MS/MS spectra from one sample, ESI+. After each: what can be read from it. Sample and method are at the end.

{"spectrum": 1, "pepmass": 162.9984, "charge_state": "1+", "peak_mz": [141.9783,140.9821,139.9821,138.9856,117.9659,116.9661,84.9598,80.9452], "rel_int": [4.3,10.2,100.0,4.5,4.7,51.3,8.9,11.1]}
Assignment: Likely inorganic or metal-containing ion. Confidence 0.80. Eluted at 1.7 min.

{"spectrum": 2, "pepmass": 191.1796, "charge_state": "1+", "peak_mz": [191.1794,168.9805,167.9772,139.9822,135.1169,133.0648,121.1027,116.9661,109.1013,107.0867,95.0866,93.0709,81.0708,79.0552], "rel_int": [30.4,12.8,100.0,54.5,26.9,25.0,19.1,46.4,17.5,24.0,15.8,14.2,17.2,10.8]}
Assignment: Composition C14H23+; not identified further. This ion alone may not settle the call. Much of the strong signal is not assigned to this ion. Eluted at 1.7 min.

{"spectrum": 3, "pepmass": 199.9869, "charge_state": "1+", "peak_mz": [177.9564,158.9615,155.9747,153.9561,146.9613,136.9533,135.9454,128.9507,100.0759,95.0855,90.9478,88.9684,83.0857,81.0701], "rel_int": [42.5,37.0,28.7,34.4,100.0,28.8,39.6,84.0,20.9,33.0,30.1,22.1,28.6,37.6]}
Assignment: Likely inorganic or metal-containing ion. This scan alone may not settle the call. Confidence 0.72. Eluted at 1.7 min.

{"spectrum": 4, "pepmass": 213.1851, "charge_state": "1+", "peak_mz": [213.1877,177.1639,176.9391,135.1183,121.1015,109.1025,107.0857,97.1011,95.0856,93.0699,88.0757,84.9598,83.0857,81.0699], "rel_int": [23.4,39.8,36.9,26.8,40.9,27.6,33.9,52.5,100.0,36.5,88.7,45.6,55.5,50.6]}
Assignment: Mass differences fit 2 H2O to 177.1639. Fragments with one fitting formula: 97.1011 C7H13+, 95.0856 C7H11+, 83.0857 C6H11+, 81.0699 C6H9+. No confident formula. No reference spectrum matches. Eluted at 1.7 min.

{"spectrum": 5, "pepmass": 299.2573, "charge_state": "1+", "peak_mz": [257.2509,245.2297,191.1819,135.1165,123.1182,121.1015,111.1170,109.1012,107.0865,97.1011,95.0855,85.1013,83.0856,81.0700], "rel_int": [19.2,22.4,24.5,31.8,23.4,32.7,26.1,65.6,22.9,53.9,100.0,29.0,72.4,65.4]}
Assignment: Ion formula probably C18H35O3+. Confidence 0.78. Eluted at 1.7 min.
Fragment ions: 81.0700: C6H9+; 83.0856: C6H11+; 85.1013: C6H13+; 95.0855: C7H11+; 97.1011: C7H13+; 107.0865: C8H11+ loss of C10H24O3; 109.1012: C8H13+ loss of C10H22O3; 111.1170: C8H15+ loss of C10H20O3

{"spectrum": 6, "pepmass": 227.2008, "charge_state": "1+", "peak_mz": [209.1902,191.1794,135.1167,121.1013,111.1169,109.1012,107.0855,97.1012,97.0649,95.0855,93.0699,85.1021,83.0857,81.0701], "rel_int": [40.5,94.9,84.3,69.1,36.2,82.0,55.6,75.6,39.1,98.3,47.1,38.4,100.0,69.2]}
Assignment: Mass differences fit H2O to 209.1902, 2 H2O to 191.1794. Fragments with one fitting formula: 111.1169 C8H15+, 109.1012 C8H13+, 97.1012 C7H13+, 97.0649 C6H9O+, 95.0855 C7H11+, 83.0857 C6H11+, 81.0701 C6H9+. No confident formula. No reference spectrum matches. Eluted at 1.7 min.

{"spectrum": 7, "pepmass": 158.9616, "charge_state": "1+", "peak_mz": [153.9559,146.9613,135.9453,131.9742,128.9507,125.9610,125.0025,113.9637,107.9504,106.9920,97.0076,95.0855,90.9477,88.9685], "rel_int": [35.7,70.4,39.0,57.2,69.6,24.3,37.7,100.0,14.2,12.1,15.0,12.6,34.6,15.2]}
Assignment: Likely inorganic or metal-containing ion. Confidence 0.80. Eluted at 1.7 min.

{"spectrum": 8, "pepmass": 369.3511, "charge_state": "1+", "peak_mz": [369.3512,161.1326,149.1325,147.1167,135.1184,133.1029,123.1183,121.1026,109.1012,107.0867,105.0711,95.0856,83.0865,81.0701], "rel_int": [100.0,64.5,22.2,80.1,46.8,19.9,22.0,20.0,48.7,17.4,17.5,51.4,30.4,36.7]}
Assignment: Composition C27H45+; not identified further. This scan alone may not settle the call. Confidence 0.96. Eluted at 1.7 min.
Fragment ions: 81.0701: C6H9+; 83.0865: C6H11+; 95.0856: C7H11+; 109.1012: C8H13+; 147.1167: C11H15+; 161.1326: C12H17+; 369.3512: C27H45+ (precursor)

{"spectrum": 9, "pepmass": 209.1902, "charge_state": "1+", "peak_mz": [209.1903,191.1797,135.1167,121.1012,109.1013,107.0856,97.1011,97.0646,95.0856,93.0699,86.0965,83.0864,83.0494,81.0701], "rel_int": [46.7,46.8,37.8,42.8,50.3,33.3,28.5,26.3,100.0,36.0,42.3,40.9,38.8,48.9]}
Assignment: Mass differences fit H2O to 191.1797. Fragments with one fitting formula: 109.1013 C8H13+, 107.0856 C8H11+, 97.1011 C7H13+, 95.0856 C7H11+, 93.0699 C7H9+, 83.0494 C5H7O+, 81.0701 C6H9+. No confident formula. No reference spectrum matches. Eluted at 1.8 min.

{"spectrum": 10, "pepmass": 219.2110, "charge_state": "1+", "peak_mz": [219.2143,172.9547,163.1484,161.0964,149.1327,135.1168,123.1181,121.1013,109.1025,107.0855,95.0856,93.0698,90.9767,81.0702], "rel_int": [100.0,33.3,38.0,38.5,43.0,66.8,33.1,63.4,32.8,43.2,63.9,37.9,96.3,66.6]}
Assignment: Mass differences fit C4H8 to 163.1484. Fragments with one fitting formula: 163.1484 C12H19+, 107.0855 C8H11+, 95.0856 C7H11+, 93.0698 C7H9+, 81.0702 C6H9+. No confident formula. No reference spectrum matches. Eluted at 1.8 min.

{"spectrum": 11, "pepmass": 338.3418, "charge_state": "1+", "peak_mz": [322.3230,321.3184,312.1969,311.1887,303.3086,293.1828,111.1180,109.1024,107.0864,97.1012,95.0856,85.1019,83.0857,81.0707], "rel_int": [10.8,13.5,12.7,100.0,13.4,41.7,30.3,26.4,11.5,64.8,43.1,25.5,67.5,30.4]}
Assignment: Fragments with one fitting formula: 97.1012 C7H13+, 95.0856 C7H11+, 85.1019 C6H13+, 83.0857 C6H11+. No confident formula. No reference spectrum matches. Eluted at 1.8 min.

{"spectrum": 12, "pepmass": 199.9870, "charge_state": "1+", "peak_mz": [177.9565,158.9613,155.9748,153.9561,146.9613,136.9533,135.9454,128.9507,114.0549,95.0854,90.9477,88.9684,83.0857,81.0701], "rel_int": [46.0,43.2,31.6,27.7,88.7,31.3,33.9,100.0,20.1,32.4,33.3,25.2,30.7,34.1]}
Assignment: Likely inorganic or metal-containing ion. This scan alone may not settle the call. Confidence 0.66. Eluted at 1.8 min.

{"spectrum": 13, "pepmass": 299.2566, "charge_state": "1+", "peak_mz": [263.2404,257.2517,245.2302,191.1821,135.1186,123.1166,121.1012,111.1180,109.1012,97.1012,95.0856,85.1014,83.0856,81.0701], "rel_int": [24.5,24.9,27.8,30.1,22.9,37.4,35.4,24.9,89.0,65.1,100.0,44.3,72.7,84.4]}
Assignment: Ion formula probably C18H35O3+. Confidence 0.78. Eluted at 1.8 min.
Fragment ions: 81.0701: C6H9+; 83.0856: C6H11+; 85.1014: C6H13+; 95.0856: C7H11+; 97.1012: C7H13+; 109.1012: C8H13+ loss of C10H22O3

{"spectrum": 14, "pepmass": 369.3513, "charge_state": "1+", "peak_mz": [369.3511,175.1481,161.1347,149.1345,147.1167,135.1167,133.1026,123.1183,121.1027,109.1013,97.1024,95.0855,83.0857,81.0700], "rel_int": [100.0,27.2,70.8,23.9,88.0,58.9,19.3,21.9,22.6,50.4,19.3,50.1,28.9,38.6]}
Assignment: Composition C27H45+; not identified further. This scan alone may not settle the call. Confidence 0.97. Eluted at 1.8 min.
Chance of each structure: Cholesterol, CC(C)CCCC(C)C1CCC2C3CC=C4CC(O)CCC4(C)C3CCC12C as [M+H-H2O]+: 19%; CC(C)=CCCC(C)C1CCC2C3CC=C4CCCCC4(C)C3CCC12C as [M+H]+: 12%; Cholesta-3,5-diene, CC(C)CCCC(C)C1CCC2C3CC=C4C=CCCC4(C)C3CCC12C as [M+H]+: 9%; CC(C)CCCC(C)C1CCC2C3C(O)CC4=CCCCC4(C)C3CCC12C as [M+H-H2O]+: 4%; other: 56%
Fragment ions: 81.0700: C6H9+; 83.0857: C6H11+; 95.0855: C7H11+; 109.1013: C8H13+; 147.1167: C11H15+; 175.1481: C13H19+ loss of C14H26; 369.3511: C27H45+ (precursor)

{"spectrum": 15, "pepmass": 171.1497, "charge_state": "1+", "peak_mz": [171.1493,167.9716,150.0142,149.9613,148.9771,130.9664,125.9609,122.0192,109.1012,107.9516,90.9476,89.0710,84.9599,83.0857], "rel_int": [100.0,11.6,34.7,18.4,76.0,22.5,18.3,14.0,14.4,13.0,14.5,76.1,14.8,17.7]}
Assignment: Ion formula probably C9H19N2O+. Much of the strong signal is not assigned to this ion. Eluted at 1.8 min.

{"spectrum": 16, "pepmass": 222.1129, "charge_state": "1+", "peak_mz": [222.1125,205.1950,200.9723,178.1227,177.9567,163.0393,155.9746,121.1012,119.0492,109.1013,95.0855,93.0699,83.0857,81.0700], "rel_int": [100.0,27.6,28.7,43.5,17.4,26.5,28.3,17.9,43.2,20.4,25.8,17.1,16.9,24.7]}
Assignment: Ion formula probably C12H16NO3+. Confidence 0.79. Eluted at 1.8 min.
Fragment ions: 81.0700: C6H9+ loss of C6H7NO3; 83.0857: C6H11+ loss of C6H5NO3; 93.0699: C7H9+ loss of C5H7NO3; 95.0855: C7H11+ loss of C5H5NO3; 109.1013: C8H13+ loss of C4H3NO3; 119.0492: C8H7O+ loss of C4H9NO2; 163.0393: C9H7O3+ loss of C3H9N; 178.1227: C11H16NO+ loss of CO2; 222.1125: C12H16NO3+ (precursor)

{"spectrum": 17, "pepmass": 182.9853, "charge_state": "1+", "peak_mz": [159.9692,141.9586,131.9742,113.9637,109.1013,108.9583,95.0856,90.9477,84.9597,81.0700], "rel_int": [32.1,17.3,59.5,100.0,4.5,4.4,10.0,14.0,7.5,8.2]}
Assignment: Likely inorganic or metal-containing ion. Confidence 0.80. Eluted at 1.9 min.

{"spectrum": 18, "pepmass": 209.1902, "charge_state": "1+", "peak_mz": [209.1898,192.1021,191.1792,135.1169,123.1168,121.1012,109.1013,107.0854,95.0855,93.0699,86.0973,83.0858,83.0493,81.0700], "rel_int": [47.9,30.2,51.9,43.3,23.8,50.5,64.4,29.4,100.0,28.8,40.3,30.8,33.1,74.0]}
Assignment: Mass differences fit H2O to 191.1792. Fragments with one fitting formula: 109.1013 C8H13+, 107.0854 C8H11+, 95.0855 C7H11+, 93.0699 C7H9+, 83.0858 C6H11+, 83.0493 C5H7O+, 81.0700 C6H9+. No confident formula. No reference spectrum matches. Eluted at 1.9 min.

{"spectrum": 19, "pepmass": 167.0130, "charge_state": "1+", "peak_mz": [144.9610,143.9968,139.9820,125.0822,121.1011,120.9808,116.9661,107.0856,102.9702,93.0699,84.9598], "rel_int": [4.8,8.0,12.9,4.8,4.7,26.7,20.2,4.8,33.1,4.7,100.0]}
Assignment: Likely inorganic or metal-containing ion. Confidence 0.80. Eluted at 1.9 min.

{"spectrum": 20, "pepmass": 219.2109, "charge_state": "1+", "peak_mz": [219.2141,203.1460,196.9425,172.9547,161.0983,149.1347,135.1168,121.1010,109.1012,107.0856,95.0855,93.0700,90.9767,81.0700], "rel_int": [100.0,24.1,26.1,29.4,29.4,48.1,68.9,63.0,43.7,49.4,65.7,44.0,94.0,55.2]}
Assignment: Fragments with one fitting formula: 109.1012 C8H13+, 107.0856 C8H11+, 95.0855 C7H11+, 93.0700 C7H9+, 81.0700 C6H9+. No confident formula. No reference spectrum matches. Eluted at 1.9 min.

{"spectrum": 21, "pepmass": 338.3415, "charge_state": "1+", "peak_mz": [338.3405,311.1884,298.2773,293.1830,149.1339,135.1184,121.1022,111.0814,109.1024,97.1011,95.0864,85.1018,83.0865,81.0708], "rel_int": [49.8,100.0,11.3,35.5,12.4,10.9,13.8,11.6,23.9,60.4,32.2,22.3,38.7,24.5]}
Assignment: Ion C22H44NO+, likely [M+H]+ of C22H43NO; structure open. Confidence 0.79. Eluted at 1.9 min.
Fragment ions: 81.0708: C6H9+; 83.0865: C6H11+; 85.1018: C6H13+; 95.0864: C7H11+; 97.1011: C7H13+; 111.0814: C7H11O+; 338.3405: C22H44NO+ (precursor)

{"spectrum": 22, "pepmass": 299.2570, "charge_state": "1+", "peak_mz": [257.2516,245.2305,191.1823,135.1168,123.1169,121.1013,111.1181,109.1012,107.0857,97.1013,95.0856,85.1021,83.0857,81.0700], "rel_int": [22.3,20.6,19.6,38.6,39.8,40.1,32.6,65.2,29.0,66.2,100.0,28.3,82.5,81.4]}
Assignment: Ion formula probably C18H35O3+. Confidence 0.78. Eluted at 1.9 min.
Fragment ions: 81.0700: C6H9+; 83.0857: C6H11+; 85.1021: C6H13+; 95.0856: C7H11+; 97.1013: C7H13+; 107.0857: C8H11+ loss of C10H24O3; 109.1012: C8H13+ loss of C10H22O3

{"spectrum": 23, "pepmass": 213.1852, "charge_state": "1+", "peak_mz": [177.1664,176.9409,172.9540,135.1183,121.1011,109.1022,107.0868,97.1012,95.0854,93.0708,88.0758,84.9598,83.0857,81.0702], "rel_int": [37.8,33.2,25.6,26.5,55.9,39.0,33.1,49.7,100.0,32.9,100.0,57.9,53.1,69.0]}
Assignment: Ion C13H25O2+, likely [M+H]+ of C13H24O2; structure open. Eluted at 1.9 min.

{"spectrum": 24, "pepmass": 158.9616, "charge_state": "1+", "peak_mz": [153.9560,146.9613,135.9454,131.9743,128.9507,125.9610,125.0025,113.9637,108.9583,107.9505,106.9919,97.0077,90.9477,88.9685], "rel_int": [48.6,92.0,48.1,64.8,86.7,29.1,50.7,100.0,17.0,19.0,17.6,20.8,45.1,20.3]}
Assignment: Likely inorganic or metal-containing ion. Confidence 0.80. Eluted at 1.9 min.

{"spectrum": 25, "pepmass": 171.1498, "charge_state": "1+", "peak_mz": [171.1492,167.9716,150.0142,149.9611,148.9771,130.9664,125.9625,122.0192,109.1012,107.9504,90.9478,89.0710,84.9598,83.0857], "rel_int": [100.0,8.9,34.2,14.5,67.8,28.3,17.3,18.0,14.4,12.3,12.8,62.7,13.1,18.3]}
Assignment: Ion formula probably C9H19N2O+. Much of the strong signal is not assigned to this ion. Eluted at 1.9 min.

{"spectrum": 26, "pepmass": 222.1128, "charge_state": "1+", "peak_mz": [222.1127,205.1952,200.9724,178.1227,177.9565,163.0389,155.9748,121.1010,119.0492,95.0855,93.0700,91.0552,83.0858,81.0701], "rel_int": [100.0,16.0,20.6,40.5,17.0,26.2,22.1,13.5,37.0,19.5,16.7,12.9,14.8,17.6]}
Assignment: Ion formula probably C12H16NO3+. Confidence 0.77. Eluted at 1.9 min.
Fragment ions: 81.0701: C6H9+ loss of C6H7NO3; 83.0858: C6H11+ loss of C6H5NO3; 91.0552: C7H7+ loss of C5H9NO3; 93.0700: C7H9+ loss of C5H7NO3; 95.0855: C7H11+ loss of C5H5NO3; 119.0492: C8H7O+ loss of C4H9NO2; 163.0389: C9H7O3+ loss of C3H9N; 178.1227: C11H16NO+ loss of CO2; 222.1127: C12H16NO3+ (precursor)

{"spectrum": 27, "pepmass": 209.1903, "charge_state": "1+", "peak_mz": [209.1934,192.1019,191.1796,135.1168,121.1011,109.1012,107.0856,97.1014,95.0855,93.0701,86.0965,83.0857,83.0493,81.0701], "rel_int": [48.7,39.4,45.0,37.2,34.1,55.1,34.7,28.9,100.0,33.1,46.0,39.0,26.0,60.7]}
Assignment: Mass differences fit H2O to 191.1796. Fragments with one fitting formula: 109.1012 C8H13+, 107.0856 C8H11+, 97.1014 C7H13+, 95.0855 C7H11+, 93.0701 C7H9+, 83.0857 C6H11+, 83.0493 C5H7O+, 81.0701 C6H9+. No confident formula. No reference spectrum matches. Eluted at 1.9 min.

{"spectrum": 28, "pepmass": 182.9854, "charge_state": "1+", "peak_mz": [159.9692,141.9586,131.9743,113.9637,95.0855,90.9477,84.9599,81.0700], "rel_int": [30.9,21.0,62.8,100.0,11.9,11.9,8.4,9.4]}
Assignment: Likely inorganic or metal-containing ion. This scan alone may not settle the call. Confidence 0.78. Eluted at 1.9 min.

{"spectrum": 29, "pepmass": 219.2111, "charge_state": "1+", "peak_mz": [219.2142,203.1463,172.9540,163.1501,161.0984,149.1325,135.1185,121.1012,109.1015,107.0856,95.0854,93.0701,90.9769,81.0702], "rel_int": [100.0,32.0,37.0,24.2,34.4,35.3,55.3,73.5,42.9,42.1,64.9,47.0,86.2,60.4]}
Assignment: Fragments with one fitting formula: 109.1015 C8H13+, 107.0856 C8H11+, 95.0854 C7H11+, 93.0701 C7H9+, 81.0702 C6H9+. No confident formula. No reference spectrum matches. Eluted at 2.0 min.

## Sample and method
Mass spectrometer: Q Exactive
Preparation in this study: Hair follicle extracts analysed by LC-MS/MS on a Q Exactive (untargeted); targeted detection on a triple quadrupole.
Run details: run type: standard
Title: hair follicles propimycin detection
Repository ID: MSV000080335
